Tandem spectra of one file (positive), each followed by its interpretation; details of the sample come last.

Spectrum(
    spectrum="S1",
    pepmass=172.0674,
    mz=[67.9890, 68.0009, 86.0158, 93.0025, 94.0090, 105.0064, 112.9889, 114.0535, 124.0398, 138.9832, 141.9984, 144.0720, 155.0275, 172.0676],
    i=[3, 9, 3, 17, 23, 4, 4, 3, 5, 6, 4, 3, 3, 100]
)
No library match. No formula scored well. Neutral losses: CO to 144.0720. RT = 0.5 min

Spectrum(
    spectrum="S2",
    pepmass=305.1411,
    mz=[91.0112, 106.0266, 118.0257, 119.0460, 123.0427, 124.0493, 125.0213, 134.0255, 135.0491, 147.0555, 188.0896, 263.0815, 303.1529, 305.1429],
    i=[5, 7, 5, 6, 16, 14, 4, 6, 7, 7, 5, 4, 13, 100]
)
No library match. No formula scored well. RT = 2.0 min

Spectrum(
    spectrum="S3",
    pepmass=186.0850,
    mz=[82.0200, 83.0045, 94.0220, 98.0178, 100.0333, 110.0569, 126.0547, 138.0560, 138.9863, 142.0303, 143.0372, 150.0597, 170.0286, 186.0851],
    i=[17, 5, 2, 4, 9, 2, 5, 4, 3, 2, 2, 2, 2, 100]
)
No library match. No formula scored well. RT = 0.9 min

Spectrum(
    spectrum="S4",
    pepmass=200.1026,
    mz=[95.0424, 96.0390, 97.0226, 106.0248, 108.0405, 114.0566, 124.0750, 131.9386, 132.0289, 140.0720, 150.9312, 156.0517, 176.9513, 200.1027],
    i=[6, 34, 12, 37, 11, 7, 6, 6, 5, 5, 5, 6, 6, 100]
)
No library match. No formula scored well. RT = 0.8 min

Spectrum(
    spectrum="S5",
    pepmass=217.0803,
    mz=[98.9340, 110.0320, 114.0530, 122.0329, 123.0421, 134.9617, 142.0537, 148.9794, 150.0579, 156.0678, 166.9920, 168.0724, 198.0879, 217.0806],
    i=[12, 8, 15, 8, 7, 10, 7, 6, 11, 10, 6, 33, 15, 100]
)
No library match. No formula scored well. RT = 0.2 min

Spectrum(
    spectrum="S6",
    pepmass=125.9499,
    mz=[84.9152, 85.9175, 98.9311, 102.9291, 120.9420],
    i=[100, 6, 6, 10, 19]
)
Reads as inorganic or metal-containing ion. Confidence 0.80. RT = 0.2 min

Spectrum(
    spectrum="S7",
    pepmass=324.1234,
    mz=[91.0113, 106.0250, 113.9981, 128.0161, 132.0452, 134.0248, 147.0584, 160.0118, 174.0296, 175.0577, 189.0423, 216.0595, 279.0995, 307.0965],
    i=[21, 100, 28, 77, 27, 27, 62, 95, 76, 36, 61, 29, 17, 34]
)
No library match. Tentative formulas, best first: C11H22N3O6S+, score 0.30. Neutral losses: NH3 to 307.0965. RT = 2.0 min

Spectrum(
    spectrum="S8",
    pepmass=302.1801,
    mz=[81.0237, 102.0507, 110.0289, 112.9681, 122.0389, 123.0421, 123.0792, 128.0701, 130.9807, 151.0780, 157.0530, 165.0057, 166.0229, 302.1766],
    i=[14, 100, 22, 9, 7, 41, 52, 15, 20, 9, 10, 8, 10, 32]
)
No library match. No formula scored well. RT = 0.9 min

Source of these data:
Source: Pseudo-nitzschia multistriata
MS platform: impact HD
Run details: extract: methanol; C18 solid phase extraction; material: culture supernatant (exometabolome)
Title: Pseudo-nitzschia multistriata
